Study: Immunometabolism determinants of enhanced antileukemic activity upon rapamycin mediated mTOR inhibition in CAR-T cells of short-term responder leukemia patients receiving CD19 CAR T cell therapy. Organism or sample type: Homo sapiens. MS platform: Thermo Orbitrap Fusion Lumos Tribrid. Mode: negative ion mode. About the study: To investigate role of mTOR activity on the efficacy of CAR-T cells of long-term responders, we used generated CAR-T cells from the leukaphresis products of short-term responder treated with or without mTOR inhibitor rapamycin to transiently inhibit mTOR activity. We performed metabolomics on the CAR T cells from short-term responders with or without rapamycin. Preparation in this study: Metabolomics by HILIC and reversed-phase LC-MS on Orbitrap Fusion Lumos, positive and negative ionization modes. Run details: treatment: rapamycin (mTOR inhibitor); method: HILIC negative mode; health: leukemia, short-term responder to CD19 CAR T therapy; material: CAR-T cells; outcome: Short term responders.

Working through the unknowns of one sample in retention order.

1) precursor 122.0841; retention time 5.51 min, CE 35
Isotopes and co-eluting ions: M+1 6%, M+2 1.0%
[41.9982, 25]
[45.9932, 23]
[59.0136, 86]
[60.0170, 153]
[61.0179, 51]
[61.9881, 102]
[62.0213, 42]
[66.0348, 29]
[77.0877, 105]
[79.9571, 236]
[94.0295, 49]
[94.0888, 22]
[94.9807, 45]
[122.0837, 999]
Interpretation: Low-mass fragments fit 66.0348 C4H4N-.

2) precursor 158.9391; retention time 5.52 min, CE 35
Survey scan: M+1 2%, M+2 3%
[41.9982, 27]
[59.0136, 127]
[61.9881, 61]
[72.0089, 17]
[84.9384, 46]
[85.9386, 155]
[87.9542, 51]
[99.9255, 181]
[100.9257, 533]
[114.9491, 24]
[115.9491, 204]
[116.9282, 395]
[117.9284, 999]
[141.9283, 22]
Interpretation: Reads as inorganic or metal-containing ion. Confidence 0.80.

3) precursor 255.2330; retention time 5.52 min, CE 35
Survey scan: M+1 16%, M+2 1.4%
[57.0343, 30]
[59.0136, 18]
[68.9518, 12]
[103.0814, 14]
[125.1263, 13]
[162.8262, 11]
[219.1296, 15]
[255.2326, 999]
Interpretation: Best ion formula, uncertain: C16H31O2-. May be an in-source fragment.

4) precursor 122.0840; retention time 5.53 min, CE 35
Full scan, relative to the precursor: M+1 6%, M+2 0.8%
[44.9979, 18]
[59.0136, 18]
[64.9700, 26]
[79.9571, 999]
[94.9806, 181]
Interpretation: Reads as inorganic or metal-containing ion. Confidence 0.80.

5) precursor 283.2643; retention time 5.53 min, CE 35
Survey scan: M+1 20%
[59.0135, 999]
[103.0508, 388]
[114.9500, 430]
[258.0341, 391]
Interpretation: Ion C18H35O2-, likely [M-H]- of C18H36O2; structure open. Much of the strong signal is not assigned to this ion.

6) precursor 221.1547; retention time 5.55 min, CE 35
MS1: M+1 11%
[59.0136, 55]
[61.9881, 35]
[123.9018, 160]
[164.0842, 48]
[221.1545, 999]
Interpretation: Ion formula C14H21O2-; adduct and structure open.

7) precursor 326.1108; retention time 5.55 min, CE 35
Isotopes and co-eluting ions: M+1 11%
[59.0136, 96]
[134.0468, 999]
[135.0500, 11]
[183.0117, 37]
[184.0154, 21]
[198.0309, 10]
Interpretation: Tentatively Adenosine, Nc1ncnc2c1ncn2C1OC(CO)C(O)C1O or a related isomer (C10H13N5O4, [M+CH3COO]-). Confidence 0.61.
Possible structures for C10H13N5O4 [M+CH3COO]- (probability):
  0.18 Adenosine, Nc1ncnc2c1ncn2C1OC(CO)C(O)C1O
  0.82 something else
Assigned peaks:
  59.0136 C2H3O2-
  134.0468 C5H4N5- (loss of C7H12O6)

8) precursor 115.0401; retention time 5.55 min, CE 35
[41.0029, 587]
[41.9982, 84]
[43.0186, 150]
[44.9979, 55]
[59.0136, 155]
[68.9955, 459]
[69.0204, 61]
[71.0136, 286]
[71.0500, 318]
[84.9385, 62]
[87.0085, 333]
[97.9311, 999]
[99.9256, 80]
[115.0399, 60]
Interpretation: Ion formula C5H7O3-; adduct and structure open. Confidence 0.98. The spectrum may be mixed.
Assigned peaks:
  41.0029 C2HO- (loss of C3H6O2)
  43.0186 C2H3O- (loss of C3H4O2)
  44.9979 CHO2- (loss of C4H6O)
  59.0136 C2H3O2- (loss of C3H4O)
  71.0136 C3H3O2- (loss of C2H4O)
  71.0500 C4H7O- (loss of CO2)
  87.0085 C3H3O3- (loss of C2H4)
  115.0399 C5H7O3- (precursor)
